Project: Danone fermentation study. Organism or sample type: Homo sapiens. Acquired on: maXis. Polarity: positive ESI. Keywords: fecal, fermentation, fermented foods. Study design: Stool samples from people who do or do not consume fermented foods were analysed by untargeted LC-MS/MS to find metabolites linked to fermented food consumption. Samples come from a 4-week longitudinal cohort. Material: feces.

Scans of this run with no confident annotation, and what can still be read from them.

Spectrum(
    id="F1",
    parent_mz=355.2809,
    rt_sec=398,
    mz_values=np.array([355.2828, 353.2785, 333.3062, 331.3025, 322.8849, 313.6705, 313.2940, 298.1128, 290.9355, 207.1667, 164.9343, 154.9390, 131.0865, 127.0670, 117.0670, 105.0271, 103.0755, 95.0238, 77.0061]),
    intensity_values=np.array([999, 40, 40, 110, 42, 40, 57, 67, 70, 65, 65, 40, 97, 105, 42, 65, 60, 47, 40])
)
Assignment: The ion is C19H40NaO4+. This ion alone may not settle the call.

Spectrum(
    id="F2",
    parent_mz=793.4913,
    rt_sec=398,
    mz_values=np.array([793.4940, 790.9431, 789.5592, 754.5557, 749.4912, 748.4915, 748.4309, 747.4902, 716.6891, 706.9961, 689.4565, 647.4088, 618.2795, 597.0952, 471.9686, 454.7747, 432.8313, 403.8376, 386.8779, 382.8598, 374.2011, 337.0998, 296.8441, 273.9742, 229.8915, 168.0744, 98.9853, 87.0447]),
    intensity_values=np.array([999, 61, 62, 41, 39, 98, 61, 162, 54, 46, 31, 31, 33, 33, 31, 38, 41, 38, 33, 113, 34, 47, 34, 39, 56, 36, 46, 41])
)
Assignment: Neutral losses: C2H7N to 748.4309. Low-mass fragments fit 87.0447 C4H7O2+. No confident formula. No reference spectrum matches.

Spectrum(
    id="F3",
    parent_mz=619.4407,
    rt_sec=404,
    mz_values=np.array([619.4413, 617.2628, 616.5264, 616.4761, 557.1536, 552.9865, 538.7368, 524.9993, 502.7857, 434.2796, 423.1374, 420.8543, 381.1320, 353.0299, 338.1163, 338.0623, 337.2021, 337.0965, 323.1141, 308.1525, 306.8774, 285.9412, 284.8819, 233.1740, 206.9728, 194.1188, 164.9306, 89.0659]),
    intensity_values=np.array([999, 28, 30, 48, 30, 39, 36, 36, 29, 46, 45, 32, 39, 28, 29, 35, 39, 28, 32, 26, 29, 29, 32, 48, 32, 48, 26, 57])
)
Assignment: Ion formula probably C31H64NaO10+. This ion alone may not settle the call.

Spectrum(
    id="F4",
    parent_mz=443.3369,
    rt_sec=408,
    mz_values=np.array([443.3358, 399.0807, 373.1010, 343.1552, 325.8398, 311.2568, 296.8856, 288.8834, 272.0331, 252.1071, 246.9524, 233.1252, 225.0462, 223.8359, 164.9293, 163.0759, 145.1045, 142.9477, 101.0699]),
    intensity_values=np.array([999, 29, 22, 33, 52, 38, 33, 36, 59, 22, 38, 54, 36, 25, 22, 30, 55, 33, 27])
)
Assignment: Ion formula probably C23H48NaO6+. This ion alone may not settle the call.

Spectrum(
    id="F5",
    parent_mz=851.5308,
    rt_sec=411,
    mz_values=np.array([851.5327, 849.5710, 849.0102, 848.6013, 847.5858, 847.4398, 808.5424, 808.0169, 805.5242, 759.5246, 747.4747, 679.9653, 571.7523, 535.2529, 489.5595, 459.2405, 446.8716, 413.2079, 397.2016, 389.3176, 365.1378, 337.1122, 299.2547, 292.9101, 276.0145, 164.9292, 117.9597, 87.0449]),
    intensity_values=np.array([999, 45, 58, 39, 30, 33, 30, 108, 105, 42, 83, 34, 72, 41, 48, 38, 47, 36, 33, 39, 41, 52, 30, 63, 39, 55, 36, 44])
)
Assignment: Neutral losses: CH2O2 to 805.5242. Low-mass fragments fit 87.0449 C4H7O2+. No confident formula. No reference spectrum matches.

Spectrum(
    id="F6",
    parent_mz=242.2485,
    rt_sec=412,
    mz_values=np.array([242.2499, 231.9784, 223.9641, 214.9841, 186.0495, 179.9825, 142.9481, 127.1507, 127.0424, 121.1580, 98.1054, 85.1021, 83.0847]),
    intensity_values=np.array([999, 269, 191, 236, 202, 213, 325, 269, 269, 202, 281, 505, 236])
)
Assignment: Ion formula probably C15H32NO+. A better scan would help confirm this.

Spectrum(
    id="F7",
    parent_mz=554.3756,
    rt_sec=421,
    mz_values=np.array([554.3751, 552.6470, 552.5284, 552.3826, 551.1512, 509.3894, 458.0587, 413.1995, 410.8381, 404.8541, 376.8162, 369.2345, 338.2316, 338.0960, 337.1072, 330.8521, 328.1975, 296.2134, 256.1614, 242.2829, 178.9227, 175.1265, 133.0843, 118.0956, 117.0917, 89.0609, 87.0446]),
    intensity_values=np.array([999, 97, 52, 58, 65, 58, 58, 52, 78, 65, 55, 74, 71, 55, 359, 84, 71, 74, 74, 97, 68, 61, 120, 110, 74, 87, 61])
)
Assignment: Low-mass fragments fit 117.0917 C6H13O2+, 87.0446 C4H7O2+. No confident formula. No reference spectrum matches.

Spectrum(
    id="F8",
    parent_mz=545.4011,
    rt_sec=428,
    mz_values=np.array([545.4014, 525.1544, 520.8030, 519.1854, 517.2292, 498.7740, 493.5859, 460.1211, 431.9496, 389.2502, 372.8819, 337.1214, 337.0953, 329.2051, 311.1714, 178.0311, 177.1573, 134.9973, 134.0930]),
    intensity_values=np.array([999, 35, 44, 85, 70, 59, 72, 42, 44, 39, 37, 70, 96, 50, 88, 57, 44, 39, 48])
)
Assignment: Ion formula probably C28H58NaO8+. This ion alone may not settle the call.

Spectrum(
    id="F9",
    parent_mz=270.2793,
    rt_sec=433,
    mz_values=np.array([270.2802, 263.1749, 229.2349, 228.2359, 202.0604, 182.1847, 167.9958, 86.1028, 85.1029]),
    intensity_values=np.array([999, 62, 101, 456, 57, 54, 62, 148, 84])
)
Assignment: The ion is C17H36NO+. A better scan would help confirm this.

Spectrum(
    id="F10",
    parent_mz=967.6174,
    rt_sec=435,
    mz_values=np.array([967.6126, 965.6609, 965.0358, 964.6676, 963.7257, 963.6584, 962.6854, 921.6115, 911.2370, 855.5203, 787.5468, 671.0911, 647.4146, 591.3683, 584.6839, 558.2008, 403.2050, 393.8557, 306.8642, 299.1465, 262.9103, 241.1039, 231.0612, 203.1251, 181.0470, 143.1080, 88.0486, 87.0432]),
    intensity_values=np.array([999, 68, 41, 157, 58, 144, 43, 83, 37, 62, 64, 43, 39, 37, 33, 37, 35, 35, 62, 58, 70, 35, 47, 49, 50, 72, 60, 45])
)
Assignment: Neutral losses: CH2O2 to 921.6115. Low-mass fragments fit 87.0432 C4H7O2+. No confident formula. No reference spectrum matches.

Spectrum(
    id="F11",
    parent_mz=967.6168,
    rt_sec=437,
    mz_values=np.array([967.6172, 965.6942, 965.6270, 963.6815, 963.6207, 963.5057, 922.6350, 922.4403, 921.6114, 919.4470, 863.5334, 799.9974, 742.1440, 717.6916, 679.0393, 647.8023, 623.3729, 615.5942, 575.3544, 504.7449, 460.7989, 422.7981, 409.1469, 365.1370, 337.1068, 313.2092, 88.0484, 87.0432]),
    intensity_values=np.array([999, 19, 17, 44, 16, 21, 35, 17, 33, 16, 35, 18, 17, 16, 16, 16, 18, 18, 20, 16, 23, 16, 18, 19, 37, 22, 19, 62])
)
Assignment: Neutral losses: CH2O2 to 921.6114. Low-mass fragments fit 87.0432 C4H7O2+. No confident formula. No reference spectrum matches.

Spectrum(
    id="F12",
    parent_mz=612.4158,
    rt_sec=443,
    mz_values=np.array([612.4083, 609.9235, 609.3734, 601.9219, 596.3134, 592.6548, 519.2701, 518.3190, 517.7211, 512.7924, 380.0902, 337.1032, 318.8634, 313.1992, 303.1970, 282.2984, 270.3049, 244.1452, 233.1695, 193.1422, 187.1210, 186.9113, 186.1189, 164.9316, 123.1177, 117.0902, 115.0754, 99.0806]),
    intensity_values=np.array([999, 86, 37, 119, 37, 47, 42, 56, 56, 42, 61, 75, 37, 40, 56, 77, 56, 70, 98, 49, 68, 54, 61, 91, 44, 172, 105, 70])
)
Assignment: Low-mass fragments fit 115.0754 C6H11O2+, 99.0806 C6H11O+. No confident formula. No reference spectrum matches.

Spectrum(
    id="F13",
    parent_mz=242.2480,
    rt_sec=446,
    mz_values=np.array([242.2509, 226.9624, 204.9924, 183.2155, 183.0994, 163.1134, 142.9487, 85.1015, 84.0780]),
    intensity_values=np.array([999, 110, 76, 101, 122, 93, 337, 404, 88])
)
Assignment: Ion formula probably C15H32NO+.

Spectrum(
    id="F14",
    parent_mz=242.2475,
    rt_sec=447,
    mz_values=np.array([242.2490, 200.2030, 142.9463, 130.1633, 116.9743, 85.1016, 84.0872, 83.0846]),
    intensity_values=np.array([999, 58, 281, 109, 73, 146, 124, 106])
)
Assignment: Assigned ions: 85.1016 C6H13+, 83.0846 C6H11+. Ion formula probably C15H32NO+.

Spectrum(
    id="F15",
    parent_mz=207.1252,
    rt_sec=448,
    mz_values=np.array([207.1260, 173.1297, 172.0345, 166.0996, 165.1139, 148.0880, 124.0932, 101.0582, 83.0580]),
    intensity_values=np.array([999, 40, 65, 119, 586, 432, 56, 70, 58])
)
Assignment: Neutral losses: C2H2O to 165.1139. No confident formula. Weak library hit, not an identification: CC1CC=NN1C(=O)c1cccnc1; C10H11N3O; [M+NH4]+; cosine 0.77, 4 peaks.

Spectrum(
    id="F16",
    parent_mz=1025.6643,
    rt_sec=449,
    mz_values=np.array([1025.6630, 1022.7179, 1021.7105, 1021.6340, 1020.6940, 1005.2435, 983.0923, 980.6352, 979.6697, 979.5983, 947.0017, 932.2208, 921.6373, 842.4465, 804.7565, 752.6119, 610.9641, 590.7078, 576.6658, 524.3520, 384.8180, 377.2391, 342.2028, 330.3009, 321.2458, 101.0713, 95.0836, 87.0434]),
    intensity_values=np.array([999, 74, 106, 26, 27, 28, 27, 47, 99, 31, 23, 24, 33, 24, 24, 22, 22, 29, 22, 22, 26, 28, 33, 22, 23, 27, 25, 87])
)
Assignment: Low-mass fragments fit 101.0713 C4H9N2O+, 87.0434 C4H7O2+. No confident formula. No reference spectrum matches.

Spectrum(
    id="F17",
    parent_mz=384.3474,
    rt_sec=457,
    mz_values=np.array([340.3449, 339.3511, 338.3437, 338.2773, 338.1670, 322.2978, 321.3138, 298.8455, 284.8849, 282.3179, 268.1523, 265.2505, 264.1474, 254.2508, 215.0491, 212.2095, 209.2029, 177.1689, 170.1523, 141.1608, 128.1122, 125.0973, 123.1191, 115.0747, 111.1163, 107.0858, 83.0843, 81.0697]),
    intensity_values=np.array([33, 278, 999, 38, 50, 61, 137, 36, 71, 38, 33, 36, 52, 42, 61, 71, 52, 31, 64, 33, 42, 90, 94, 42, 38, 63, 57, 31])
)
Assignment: Assigned ions: 321.3138 C22H41O+, 115.0747 C6H11O2+, 107.0858 C8H11+. The ion is C23H46NO3+.

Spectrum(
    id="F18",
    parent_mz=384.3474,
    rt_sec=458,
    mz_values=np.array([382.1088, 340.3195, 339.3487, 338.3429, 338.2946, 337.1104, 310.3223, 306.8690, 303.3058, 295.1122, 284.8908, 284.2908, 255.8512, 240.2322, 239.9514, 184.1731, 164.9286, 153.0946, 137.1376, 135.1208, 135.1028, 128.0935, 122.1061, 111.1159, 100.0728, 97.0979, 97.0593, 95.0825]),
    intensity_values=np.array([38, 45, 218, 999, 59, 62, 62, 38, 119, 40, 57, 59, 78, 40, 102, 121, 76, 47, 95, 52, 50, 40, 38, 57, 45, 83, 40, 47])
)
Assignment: Neutral losses: CH2O2 to 338.3429. Main product ions: 340.3195 C21H42NO2+, 338.3429 C22H44NO+, 303.3058 C22H39+, 240.2322 C15H30NO+, 111.1159 C8H15+. [M+H]+ of C23H45NO3; probably 4-hydroxy-1-octadecylpyrrolidine-2-carboxylic acid, CCCCCCCCCCCCCCCCCCN1CC(O)CC1C(=O)O or a near isomer. (p = 0.73).
Candidates for C23H45NO3 [M+H]+, with the chance of each: 4-hydroxy-1-octadecylpyrrolidine-2-carboxylic acid, CCCCCCCCCCCCCCCCCCN1CC(O)CC1C(=O)O (14%); not listed (86%)

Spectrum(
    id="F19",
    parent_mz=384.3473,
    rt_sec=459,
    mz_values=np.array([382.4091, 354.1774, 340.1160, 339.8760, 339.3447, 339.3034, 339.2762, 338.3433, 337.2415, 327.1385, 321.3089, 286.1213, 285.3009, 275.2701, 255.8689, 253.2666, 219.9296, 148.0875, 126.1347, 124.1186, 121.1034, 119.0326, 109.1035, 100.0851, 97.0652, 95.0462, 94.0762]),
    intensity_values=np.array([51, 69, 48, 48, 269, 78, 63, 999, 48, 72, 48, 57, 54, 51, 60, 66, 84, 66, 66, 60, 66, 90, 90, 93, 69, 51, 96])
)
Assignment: Ion formula probably C23H46NO3+. (p = 0.88)
